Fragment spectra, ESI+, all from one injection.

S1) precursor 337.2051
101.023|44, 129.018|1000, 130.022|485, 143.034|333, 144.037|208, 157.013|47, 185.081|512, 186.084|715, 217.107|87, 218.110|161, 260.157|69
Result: Ion formula C15H30NO7+; adduct and structure open. What was isolated is the M+1 isotope of that ion. Retention 9.7 min.

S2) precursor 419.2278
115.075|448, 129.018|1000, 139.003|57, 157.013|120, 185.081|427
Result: [M+H]+ of C20H34O9; a weak lead is CCCCOC(=O)COC(=O)CC(O)(CC(=O)OCCCC)C(=O)OCCCC or something close to it. Likely class: Carboxylic acids and derivatives. Retention 9.9 min.
Assigned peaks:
  115.075 C6H11O2+
  129.018 C5H5O4+
  157.013 C6H5O5+
  185.081 C9H13O4+

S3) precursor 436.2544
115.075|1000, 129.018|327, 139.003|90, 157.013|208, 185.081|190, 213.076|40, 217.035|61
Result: [M+NH4]+ of C20H34O9; a weak lead is CCCCOC(=O)COC(=O)CC(O)(CC(=O)OCCCC)C(=O)OCCCC or something close to it. Retention 10.0 min.
Assigned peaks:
  115.075 C6H11O2+
  129.018 C5H5O4+
  157.013 C6H5O5+
  185.081 C9H13O4+
  213.076 C10H13O5+
  217.035 C8H9O7+

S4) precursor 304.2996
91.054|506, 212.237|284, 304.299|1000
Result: [M]+ of C21H38N: Benzododecinium, CCCCCCCCCCCC[N+](C)(C)Cc1ccccc1, or an isomer much like it. Likely class: Benzene and substituted derivatives. Retention 10.0 min.
Structure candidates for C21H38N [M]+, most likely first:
  Benzododecinium, CCCCCCCCCCCC[N+](C)(C)Cc1ccccc1, p=0.97
  none of these, p=0.03
Assigned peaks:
  91.054 C7H7+
  212.237 C14H30N+ loss of C7H8
  304.299 precursor

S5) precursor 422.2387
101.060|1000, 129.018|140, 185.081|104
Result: Ion C19H36NO9+, likely [M+NH4]+ of C19H32O9; structure open. Likely class: Carboxylic acids and derivatives. Retention 10.0 min.
Assigned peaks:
  101.060 C5H9O2+
  129.018 C5H5O4+
  185.081 C9H13O4+

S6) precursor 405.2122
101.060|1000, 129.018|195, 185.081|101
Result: Ion C19H33O9+, likely [M+H]+ of C19H32O9; structure open. Likely class: Carboxylic acids and derivatives. Retention 10.0 min.
Assigned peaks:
  101.060 C5H9O2+
  129.018 C5H5O4+
  185.081 C9H13O4+

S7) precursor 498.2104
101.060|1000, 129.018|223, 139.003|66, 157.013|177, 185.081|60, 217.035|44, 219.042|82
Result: Formula candidates: C20H37NO11P+ (score 0.58, explains 100%); C25H33NNaO8+ (score 0.36, explains 100%). If C20H37NO11P+: assigned ions: 219.042 C8H12O5P+, 217.035 C8H9O7+, 185.081 C9H13O4+, 157.013 C6H5O5+, 129.018 C5H5O4+, 101.060 C5H9O2+. Retention 10.3 min.

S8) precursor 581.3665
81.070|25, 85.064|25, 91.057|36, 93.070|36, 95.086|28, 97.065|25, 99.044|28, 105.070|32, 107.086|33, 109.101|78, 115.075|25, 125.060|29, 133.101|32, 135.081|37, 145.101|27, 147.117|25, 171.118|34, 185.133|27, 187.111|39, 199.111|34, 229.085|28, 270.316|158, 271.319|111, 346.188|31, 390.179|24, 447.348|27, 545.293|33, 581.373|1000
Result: Low-mass fragments fit 147.117 C11H15+, 145.101 C11H13+, 135.081 C9H11O+, 133.101 C10H13+, 125.060 C7H9O2+, 115.075 C6H11O2+, 109.101 C8H13+, 107.086 C8H11+, 105.070 C8H9+, 99.044 C5H7O2+, 97.065 C6H9O+, 95.086 C7H11+, 93.070 C7H9+, 85.064 C5H9O+, 81.070 C6H9+. Retention 10.4 min.

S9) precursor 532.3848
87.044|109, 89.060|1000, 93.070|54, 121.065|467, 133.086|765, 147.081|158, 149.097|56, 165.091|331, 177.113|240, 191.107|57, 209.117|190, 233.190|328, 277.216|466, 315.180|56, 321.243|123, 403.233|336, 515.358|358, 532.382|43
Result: [M+NH4]+ of C28H50O8, probably CC(C)(C)CC(C)(C)c1ccc(OCCOCCOCCOCCOCCOCCOCCO)cc1. Likely class: Benzene and substituted derivatives. Retention 10.4 min.
Structure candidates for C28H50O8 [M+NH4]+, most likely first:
  CC(C)(C)CC(C)(C)c1ccc(OCCOCCOCCOCCOCCOCCOCCO)cc1, p=0.74
  none of these, p=0.26
Assigned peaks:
  87.044 C4H7O2+
  93.070 C7H9+
  121.065 C8H9O+
  147.081 C10H11O+
  149.097 C10H13O+
  165.091 C10H13O2+
  191.107 C12H15O2+
  209.117 C12H17O3+
  233.190 C16H25O+ (piece *CCOc1ccc(C(C)(C)CC(C)(C)C)cc1)
  277.216 C18H29O2+ (piece *CCOCCOc1ccc(C(C)(C)CC(C)(C)C)cc1)
  315.180 C16H27O6+
  403.233 C20H35O8+ (piece *c1ccc(OCCOCCOCCOCCOCCOCCOCCO)cc1)
  515.358 C28H51O8+ loss of NH3
  532.382 precursor

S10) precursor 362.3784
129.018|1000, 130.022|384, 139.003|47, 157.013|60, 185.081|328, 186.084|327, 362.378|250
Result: Low-mass fragments fit 157.013 C6H5O5+, 129.018 C5H5O4+. Retention 10.5 min.

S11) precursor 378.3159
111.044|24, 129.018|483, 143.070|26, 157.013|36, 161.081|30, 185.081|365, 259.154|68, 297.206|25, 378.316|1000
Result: Low-mass fragments fit 161.081 C7H13O4+, 157.013 C6H5O5+, 143.070 C7H11O3+, 129.018 C5H5O4+, 111.044 C6H7O2+. Retention 10.6 min.

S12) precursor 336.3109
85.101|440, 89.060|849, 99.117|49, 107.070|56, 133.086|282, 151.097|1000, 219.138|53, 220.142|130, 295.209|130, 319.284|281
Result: [M+NH4]+ of C18H38O4; probably Triethylene Glycol Monododecyl Ether, CCCCCCCCCCCCOCCOCCOCCO or a near isomer. Likely class: Organooxygen compounds. Retention 10.7 min.
Structure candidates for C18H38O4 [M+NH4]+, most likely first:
  Triethylene Glycol Monododecyl Ether, CCCCCCCCCCCCOCCOCCOCCO, p=0.72
  2-[2-[2-(10-methylundecoxy)ethoxy]ethoxy]ethanol, CC(C)CCCCCCCCCOCCOCCOCCO, p=0.06
  2-[2-[2-(3-methylundecoxy)ethoxy]ethoxy]ethanol, CCCCCCCCC(C)CCOCCOCCOCCO, p=0.05
  2-[2-[2-(9-methylundecoxy)ethoxy]ethoxy]ethanol, CCC(C)CCCCCCCCOCCOCCOCCO, p=0.04
  2-[2-[2-(5-methylundecoxy)ethoxy]ethoxy]ethanol, CCCCCCC(C)CCCCOCCOCCOCCO, p=0.03
  none of these, p=0.10
Assigned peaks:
  85.101 C6H13+
  99.117 C7H15+
  107.070 C4H11O3+
  151.097 C6H15O4+ loss of C12H27N
  319.284 C18H39O4+ loss of NH3

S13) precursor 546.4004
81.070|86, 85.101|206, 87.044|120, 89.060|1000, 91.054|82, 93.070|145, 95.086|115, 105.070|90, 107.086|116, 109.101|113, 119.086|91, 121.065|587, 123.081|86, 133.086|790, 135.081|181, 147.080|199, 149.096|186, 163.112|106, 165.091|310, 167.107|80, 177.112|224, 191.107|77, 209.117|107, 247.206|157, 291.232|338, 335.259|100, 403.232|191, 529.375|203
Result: [M+NH4]+ of C29H52O8; a weak lead is CCCCCCCCCc1ccc(OCCOCCOCCOCCOCCOCCOCCO)cc1 or something close to it. Retention 10.7 min.
Structure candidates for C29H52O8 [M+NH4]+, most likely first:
  CCCCCCCCCc1ccc(OCCOCCOCCOCCOCCOCCOCCO)cc1, p=0.23
  CCCCCCC(C)(C)c1ccc(OCCOCCOCCOCCOCCOCCOCCO)cc1, p=0.11
  CCCCCCCCCc1ccccc1OCCOCCOCCOCCOCCOCCOCCO, p=0.05
  CCC(C)CCC(CC)c1ccc(OCCOCCOCCOCCOCCOCCOCCO)cc1, p=0.04
  none of these, p=0.57
Assigned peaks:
  81.070 C6H9+
  85.101 C6H13+
  87.044 C4H7O2+
  91.054 C7H7+
  93.070 C7H9+
  95.086 C7H11+
  105.070 C8H9+
  107.086 C8H11+
  109.101 C8H13+
  119.086 C9H11+
  121.065 C8H9O+
  123.081 C8H11O+
  135.081 C9H11O+
  147.080 C10H11O+
  149.096 C10H13O+
  163.112 C11H15O+
  165.091 C10H13O2+
  167.107 C10H15O2+
  191.107 C12H15O2+
  209.117 C12H17O3+
  247.206 C17H27O+
  291.232 C19H31O2+
  403.232 C20H35O8+ loss of C9H21N
  529.375 C29H53O8+ loss of NH3

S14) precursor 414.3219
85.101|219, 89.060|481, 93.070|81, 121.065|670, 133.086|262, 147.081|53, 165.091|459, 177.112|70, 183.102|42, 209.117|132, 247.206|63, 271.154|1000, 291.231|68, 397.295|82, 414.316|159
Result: Ion C23H44NO5+, likely [M+NH4]+ of C23H40O5; structure open. Retention 10.7 min.
Structure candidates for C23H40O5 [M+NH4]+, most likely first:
  CCCCCCC(C)(C)c1ccc(OCCOCCOCCOCCO)cc1, p=0.30
  none of these, p=0.70
Assigned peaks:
  85.101 C6H13+
  93.070 C7H9+
  121.065 C8H9O+
  147.081 C10H11O+
  165.091 C10H13O2+
  183.102 C10H15O3+
  209.117 C12H17O3+
  271.154 C14H23O5+ loss of C9H21N
  397.295 C23H41O5+ loss of NH3

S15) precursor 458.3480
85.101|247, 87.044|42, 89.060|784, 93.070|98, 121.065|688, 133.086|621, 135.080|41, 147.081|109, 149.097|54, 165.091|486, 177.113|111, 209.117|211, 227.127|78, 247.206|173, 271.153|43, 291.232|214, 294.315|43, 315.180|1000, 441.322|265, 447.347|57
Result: [M+NH4]+ of C25H44O6; a weak lead is CCCCCCCCCc1ccc(OCCOCCOCCOCCOCCO)cc1 or something close to it. Likely class: Benzene and substituted derivatives. Retention 10.7 min.
Structure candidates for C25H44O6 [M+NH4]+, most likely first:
  CCCCCCC(C)(C)c1ccc(OCCOCCOCCOCCOCCO)cc1, p=0.28
  CCCCCCCCCc1ccc(OCCOCCOCCOCCOCCO)cc1, p=0.14
  none of these, p=0.58
Assigned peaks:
  85.101 C6H13+
  87.044 C4H7O2+
  93.070 C7H9+
  121.065 C8H9O+
  135.080 C9H11O+
  147.081 C10H11O+
  149.097 C10H13O+
  165.091 C10H13O2+
  209.117 C12H17O3+
  227.127 C12H19O4+
  247.206 C17H27O+
  271.153 C14H23O5+ loss of C11H25NO
  294.315 C20H40N+ loss of C5H8O6
  315.180 C16H27O6+ loss of C9H21N
  441.322 C25H45O6+ loss of NH3

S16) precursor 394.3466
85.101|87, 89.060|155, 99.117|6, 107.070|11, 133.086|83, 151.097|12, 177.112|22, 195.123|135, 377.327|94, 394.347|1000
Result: Low-mass fragments fit 151.097 C6H15O4+, 133.086 C6H13O3+, 107.070 C4H11O3+, 89.060 C4H9O2+, 85.101 C6H13+. Commonly read as 133.086 (polyethylene glycol unit), 89.060 (polyethylene glycol unit), though other structures fit. Retention 10.8 min.

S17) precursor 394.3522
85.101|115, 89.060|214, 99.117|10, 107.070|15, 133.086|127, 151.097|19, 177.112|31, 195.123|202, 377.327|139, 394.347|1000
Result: Precursor loses NH3 to 377.327. Low-mass fragments fit 151.097 C6H15O4+, 133.086 C6H13O3+, 107.070 C4H11O3+, 89.060 C4H9O2+, 85.101 C6H13+. Commonly read as 133.086 (polyethylene glycol unit), 89.060 (polyethylene glycol unit), though other structures fit. Retention 10.8 min.

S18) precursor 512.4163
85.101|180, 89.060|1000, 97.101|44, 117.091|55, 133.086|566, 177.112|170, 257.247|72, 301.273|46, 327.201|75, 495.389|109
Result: [M+NH4]+ of C26H54O8; probably Dodecylheptaglycol, CCCCCCCCCCCCOCCOCCOCCOCCOCCOCCOCCO or a near isomer. Retention 10.9 min.
Structure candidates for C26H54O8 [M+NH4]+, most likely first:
  Dodecylheptaglycol, CCCCCCCCCCCCOCCOCCOCCOCCOCCOCCOCCO, p=0.70
  none of these, p=0.30
Assigned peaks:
  85.101 C6H13+
  89.060 C4H9O2+
  97.101 C7H13+
  117.091 C6H13O2+
  133.086 C6H13O3+
  177.112 C8H17O4+
  257.247 C16H33O2+
  327.201 C14H31O8+ loss of C12H27N
  495.389 C26H55O8+ loss of NH3

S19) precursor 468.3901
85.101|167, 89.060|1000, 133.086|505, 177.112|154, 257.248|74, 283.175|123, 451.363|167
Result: Ion C24H54NO7+, likely [M+NH4]+ of C24H50O7; structure open. Likely class: Organooxygen compounds. Retention 10.9 min.
Structure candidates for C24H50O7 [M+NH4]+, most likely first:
  Hexaethylene glycol monododecyl ether, CCCCCCCCCCCCOCCOCCOCCOCCOCCOCCO, p=0.38
  CCCCCCCCCCC(C)OCCOCCOCCOCCOCCOCCO (in silico), p=0.05
  none of these, p=0.57
Assigned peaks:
  85.101 C6H13+
  257.248 C16H33O2+
  283.175 C12H27O7+ loss of C12H27N
  451.363 C24H51O7+ loss of NH3

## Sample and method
Organism listed for the study: Coral reef
Study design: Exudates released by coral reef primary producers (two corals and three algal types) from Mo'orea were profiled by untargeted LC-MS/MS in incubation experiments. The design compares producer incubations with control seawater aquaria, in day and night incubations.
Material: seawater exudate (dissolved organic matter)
Setting: coral reef, Mo'orea (mesocosm incubation)
Title: IIN - Coral Reef Metabolites Moorea
Accession: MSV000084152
